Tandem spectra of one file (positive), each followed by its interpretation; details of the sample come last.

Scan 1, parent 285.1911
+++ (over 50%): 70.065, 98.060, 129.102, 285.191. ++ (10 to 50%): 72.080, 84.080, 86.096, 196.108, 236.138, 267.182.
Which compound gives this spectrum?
Ion formula probably C13H25N4O3+. This ion alone may not settle the call. It comes off at 8.6 min. CE 35.

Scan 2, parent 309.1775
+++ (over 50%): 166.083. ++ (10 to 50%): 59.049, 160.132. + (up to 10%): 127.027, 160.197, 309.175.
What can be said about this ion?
Fragments: 166.083 C7H13NNaO2+, 160.132 C8H18NO2+, 59.049 C3H7O+. Ion formula probably C14H26N2NaO4+. The spectrum may be mixed. It comes off at 8.4 min. CE 35.

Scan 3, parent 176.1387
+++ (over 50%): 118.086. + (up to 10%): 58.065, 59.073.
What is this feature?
Main product ions: 118.086 C5H12NO2+, 58.065 C3H8N+. Ion formula probably C7H18N3O2+. It comes off at 8.4 min. CE 35.

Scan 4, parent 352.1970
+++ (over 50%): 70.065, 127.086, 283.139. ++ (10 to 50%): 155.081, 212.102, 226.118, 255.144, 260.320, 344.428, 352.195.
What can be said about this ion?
Ion formula probably C16H26N5O4+. It comes off at 8.3 min. CE 35.

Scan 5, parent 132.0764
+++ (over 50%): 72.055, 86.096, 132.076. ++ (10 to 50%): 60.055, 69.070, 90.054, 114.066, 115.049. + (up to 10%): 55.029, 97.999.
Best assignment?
Mass differences fit NH3 to 115.049, H2O to 114.066, C2H4O2 to 72.055. Likely 3-Guanidinopropionic acid, NC(N)=NCCC(=O)O (C4H9N3O2, [M+H]+). It comes off at 8.6 min. CE 35.
Possible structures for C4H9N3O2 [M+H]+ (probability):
- 72% 3-Guanidinopropionic acid, NC(N)=NCCC(=O)O
- 5% 3-(hydrazinylmethylideneamino)propanoic acid, NN=CNCCC(=O)O
- 23% none of these

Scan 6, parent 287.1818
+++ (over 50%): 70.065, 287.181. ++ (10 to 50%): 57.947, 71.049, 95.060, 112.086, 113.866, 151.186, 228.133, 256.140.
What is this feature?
Mass differences fit CH5N to 256.140. Ion formula probably C11H23N6O3+. This ion alone may not settle the call. It comes off at 8.5 min. CE 35.

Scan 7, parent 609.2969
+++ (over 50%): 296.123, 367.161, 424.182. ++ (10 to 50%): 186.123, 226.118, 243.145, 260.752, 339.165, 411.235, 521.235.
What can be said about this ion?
Fragment formulas: 243.145 C10H19N4O3+, 226.118 C10H16N3O3+, 186.123 C8H16N3O2+. Ion formula probably C26H41N8O9+. It comes off at 8.6 min. CE 35.

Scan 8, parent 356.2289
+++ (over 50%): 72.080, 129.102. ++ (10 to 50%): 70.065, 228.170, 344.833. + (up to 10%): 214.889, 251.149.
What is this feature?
Formula: undetermined. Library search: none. It comes off at 8.0 min. CE 35.

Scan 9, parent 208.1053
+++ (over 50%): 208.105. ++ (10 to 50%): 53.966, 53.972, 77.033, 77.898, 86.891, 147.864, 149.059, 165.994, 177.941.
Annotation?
Ion formula C8H15N3NaO2+; adduct and structure open. This ion alone may not settle the call. Some main peaks are unassigned, so the spectrum may be mixed. It comes off at 8.3 min. CE 35.

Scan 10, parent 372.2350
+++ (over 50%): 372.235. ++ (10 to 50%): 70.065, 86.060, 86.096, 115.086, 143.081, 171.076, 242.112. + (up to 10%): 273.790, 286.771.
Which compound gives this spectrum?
Formula: undetermined. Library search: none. It comes off at 8.5 min. CE 35.

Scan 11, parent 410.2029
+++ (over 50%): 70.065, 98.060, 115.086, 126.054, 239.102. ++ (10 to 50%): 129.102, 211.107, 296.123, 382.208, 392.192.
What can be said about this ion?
Mass differences fit H2O to 392.192, CO to 382.208. Main product ions: 126.054 C6H8NO2+, 115.086 C5H11N2O+, 98.060 C5H8NO+. Ion formula probably C18H28N5O6+. It comes off at 8.3 min. CE 35.
Possible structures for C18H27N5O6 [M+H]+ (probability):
- 14% NC(=O)C1CCCN1C(=O)CNC(=O)C1CC(O)CN1C(=O)C1CCCN1C=O (in silico)
- 86% none of these

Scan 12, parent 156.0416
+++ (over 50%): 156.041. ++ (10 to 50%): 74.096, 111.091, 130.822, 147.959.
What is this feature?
Ion formula C3H11NO4P+; adduct and structure open. This scan alone may not settle the call. Some main peaks are unassigned, so the spectrum may be mixed. It comes off at 8.4 min. CE 35.

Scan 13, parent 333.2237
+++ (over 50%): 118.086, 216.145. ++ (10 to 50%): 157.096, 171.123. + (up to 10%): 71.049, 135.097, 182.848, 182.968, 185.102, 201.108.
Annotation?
Formula: undetermined. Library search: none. It comes off at 8.4 min. CE 35.

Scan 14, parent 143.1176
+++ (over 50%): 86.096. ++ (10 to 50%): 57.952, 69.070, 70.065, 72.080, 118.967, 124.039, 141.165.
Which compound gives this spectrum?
Assigned ions: 86.096 C5H12N+, 72.080 C4H10N+, 70.065 C4H8N+, 69.070 C5H9+. C7H15N2O+; most likely C7H14N2O as [M+H]+. No structure assigned. It comes off at 8.0 min. CE 35.

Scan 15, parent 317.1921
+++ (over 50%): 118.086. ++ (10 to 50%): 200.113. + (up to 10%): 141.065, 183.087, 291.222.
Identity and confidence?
Formula: undetermined. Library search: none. It comes off at 8.5 min. CE 35.

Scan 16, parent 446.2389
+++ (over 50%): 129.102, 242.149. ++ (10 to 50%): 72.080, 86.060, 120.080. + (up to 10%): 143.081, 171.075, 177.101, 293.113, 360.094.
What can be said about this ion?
Formula: undetermined. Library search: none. It comes off at 8.5 min. CE 35.

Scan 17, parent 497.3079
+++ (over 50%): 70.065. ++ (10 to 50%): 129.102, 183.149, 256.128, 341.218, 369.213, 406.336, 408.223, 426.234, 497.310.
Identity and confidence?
Formula: undetermined. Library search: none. It comes off at 8.0 min. CE 35.

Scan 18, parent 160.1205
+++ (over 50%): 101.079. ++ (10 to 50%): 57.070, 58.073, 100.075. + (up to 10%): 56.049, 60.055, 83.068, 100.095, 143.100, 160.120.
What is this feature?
Formula: undetermined. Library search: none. The spectrum may be mixed. It comes off at 8.0 min. CE 35.

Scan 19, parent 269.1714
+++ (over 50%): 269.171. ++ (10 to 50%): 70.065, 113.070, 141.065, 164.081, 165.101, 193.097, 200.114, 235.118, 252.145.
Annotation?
Mass differences fit NH3 to 252.145. Formula: undetermined. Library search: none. It comes off at 8.0 min. CE 35.

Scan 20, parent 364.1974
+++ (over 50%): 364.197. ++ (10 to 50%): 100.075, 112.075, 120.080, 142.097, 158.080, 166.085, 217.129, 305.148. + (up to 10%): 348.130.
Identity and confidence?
Formula: undetermined. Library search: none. It comes off at 8.2 min. CE 35.

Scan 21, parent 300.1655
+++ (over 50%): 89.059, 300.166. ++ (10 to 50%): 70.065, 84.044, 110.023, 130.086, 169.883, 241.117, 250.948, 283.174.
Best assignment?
Ion formula probably C12H22N5O4+. This spectrum alone may not be enough to confirm it. The spectrum may be mixed. It comes off at 8.0 min. CE 35.
Possible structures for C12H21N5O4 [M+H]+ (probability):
- 10% NC(=O)CCC(N)C(=O)NCC(=O)N1CCCC1C(N)=O (in silico)
- 90% none of these

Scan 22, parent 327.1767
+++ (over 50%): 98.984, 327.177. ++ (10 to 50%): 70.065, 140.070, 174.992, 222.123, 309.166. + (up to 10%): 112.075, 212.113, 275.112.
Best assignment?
Formula: undetermined. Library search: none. The spectrum may be mixed. It comes off at 8.2 min. CE 35.

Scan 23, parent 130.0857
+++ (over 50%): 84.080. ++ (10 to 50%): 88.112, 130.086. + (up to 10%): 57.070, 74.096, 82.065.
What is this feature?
Mass differences fit CH2O2 to 84.080. Fragments: 84.080 C5H10N+, 82.065 C5H8N+, 57.070 C4H9+. C6H12NO2+; most likely C6H11NO2 as [M+H]+. No structure assigned. The spectrum may be mixed. It comes off at 8.4 min. CE 35.
Possible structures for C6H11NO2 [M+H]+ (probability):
- 14% N-Methyl-L-proline, CN1CCCC1C(=O)O
- 86% none of these

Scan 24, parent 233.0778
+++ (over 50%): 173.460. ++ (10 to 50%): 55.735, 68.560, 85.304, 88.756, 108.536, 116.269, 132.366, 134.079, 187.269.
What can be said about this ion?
Ion formula probably C11H14NaO4+. Some main peaks are unassigned, so the spectrum may be mixed. It comes off at 8.2 min. CE 35.

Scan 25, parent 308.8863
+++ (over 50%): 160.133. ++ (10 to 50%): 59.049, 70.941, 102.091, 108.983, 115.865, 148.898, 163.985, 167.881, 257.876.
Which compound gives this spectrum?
Formula: undetermined. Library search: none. The spectrum may be mixed. It comes off at 8.1 min. CE 35.

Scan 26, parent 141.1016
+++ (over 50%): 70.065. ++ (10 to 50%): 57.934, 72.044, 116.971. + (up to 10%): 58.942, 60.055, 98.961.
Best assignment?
Main product ions: 72.044 C3H6NO+, 70.065 C4H8N+. C7H13N2O+; most likely C7H12N2O as [M+H]+. No structure assigned. The spectrum may be mixed. It comes off at 8.3 min. CE 35.
Possible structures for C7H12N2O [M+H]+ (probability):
- 11% N-pyrrolidin-2-ylprop-2-enamide, C=CC(=O)NC1CCCN1
- 89% none of these

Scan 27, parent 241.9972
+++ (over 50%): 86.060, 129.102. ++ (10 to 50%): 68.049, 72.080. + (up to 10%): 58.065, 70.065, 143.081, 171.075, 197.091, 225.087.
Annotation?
Formula: undetermined. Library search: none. The spectrum may be mixed. It comes off at 8.2 min. CE 35.

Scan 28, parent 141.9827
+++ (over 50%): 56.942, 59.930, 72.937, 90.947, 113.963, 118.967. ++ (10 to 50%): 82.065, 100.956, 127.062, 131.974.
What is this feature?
Reads as inorganic or metal-containing ion. The spectrum may be mixed. It comes off at 8.1 min. CE 35.

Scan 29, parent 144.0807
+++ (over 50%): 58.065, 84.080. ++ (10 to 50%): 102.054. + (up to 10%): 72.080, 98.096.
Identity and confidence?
Ion formula probably C10H10N+. The spectrum may be mixed. It comes off at 8.4 min. CE 35.

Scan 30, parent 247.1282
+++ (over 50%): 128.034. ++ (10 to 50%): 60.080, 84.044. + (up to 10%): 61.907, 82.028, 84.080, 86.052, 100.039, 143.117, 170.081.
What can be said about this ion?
Ion formula probably C10H19N2O5+. It comes off at 8.2 min. CE 35.

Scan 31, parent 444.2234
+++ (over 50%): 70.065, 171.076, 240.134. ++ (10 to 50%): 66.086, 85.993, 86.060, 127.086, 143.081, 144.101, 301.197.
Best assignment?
Formula: undetermined. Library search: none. It comes off at 8.3 min. CE 35.

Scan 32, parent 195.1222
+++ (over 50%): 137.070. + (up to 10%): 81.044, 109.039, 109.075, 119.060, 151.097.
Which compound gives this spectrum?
Ion formula probably C8H19O5+. May be an in-source fragment. Some main peaks are unassigned, so the spectrum may be mixed. It comes off at 8.0 min. CE 35.

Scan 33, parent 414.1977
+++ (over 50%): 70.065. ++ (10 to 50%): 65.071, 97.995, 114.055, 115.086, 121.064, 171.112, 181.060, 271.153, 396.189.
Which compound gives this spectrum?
Formula: undetermined. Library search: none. It comes off at 8.2 min. CE 35.

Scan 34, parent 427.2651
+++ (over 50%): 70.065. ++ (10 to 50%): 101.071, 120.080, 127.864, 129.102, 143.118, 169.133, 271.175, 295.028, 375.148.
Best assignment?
Formula: undetermined. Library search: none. It comes off at 8.4 min. CE 35.

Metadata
Species: Homo sapiens
Instrument: Obitrap ID-X Tribrid
Study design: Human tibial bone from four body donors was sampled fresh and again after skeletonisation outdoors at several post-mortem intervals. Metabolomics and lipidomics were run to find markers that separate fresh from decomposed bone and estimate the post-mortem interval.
Run details: decomposition stage: Skeletonised; clinical group: deceased body donor; time: 834 days post-mortem; method: HILIC, positive ESI, metabolomics; material: tibial bone
Study: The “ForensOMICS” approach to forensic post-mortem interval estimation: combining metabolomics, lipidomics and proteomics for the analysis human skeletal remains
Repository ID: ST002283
